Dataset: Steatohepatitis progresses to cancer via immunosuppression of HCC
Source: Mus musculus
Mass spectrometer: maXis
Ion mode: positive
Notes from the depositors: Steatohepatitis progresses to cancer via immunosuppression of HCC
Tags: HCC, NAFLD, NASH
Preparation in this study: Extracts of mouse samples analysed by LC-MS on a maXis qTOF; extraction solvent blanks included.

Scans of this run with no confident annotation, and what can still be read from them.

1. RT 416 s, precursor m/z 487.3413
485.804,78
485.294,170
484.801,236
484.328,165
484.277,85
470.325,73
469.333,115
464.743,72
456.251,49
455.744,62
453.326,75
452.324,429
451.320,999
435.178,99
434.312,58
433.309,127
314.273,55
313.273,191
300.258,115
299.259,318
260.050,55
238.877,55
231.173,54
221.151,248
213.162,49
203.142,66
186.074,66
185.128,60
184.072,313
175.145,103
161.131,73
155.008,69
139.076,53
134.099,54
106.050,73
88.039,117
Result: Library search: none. Formula: undetermined. Losses from the precursor: 2 H2O to 451.320, 3 H2O to 433.309. Small ions: 161.131 C12H17+, 139.076 C8H11O2+, 88.039 C3H6NO2+.

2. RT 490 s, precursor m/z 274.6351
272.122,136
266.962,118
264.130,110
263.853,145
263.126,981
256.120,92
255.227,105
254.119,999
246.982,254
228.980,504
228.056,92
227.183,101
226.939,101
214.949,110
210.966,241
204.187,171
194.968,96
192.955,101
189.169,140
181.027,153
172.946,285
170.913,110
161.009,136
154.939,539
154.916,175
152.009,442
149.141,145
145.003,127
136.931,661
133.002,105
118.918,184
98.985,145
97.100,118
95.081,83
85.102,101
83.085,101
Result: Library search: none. Formula: undetermined.

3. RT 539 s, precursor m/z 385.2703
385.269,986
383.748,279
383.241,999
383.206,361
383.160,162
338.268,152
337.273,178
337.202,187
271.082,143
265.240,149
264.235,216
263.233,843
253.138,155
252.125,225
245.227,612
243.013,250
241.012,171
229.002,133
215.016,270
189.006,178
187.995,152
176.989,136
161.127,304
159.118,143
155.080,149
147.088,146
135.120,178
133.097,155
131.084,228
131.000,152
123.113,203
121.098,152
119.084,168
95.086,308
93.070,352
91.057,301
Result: Best ion formula, uncertain: C25H37O3+. A better scan would help confirm this. Much of the strong signal is not assigned to this ion.

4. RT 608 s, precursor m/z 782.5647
782.568,286 <C44H81NO8P+ (precursor)>
723.501,123
600.512,42
599.502,61 <C39H67O4+ (loss of C5H14NO4P)>
523.525,49
523.474,80
522.525,149
295.148,54 <C23H19+>
185.071,39
184.071,999 <C5H15NO4P+>
146.980,103
Result: Tentatively the lipid PC 36:4 (C44H80NO8P, [M+H]+). (p = 0.58)

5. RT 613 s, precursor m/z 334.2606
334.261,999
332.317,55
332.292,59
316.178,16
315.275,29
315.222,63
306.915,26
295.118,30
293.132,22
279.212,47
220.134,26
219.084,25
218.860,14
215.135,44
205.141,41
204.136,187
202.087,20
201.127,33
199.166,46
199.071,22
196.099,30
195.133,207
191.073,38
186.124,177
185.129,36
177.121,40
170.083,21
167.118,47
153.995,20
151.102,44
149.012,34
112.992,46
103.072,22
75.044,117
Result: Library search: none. Formula: undetermined. Small ions: 167.118 C9H15N2O+, 75.044 C3H7O2+.

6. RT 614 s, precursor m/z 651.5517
649.310,34
638.309,87
637.304,217
582.246,75
581.236,113
492.406,36
491.919,48
491.400,102 <C29H56NaO4+ (loss of C9H20O2)>
393.085,49
340.285,53
339.282,135 <C19H40NaO3+>
339.250,45
338.275,179
337.268,999
334.763,63
334.262,201
147.114,31
Result: Best ion formula, uncertain: C38H76NaO6+. A better scan would help confirm this. (p = 0.79)

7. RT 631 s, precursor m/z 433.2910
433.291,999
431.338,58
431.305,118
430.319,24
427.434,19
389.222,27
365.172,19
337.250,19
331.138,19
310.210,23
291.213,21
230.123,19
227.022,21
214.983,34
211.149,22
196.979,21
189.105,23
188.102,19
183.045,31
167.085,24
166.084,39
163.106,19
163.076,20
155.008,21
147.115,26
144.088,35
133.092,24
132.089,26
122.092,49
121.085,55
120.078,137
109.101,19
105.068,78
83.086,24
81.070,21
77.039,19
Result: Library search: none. Formula: undetermined. Small ions: 109.101 C8H13+, 81.070 C6H9+.

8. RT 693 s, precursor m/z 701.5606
701.556,226 <C39H78N2O6P+ (precursor)>
699.565,39
699.464,38
656.448,32
562.523,32
561.524,58
521.469,36
364.256,49 <C18H39NO4P+>
340.289,31
339.287,82
323.258,36
285.241,33
279.273,50
185.075,50
184.071,999 <C5H15NO4P+>
86.096,48 <C5H12N+>
83.086,48 <C6H11+>
Result: Likely the lipid SM 34:2;O2 (C39H77N2O6P, [M+H]+). (p = 0.75)
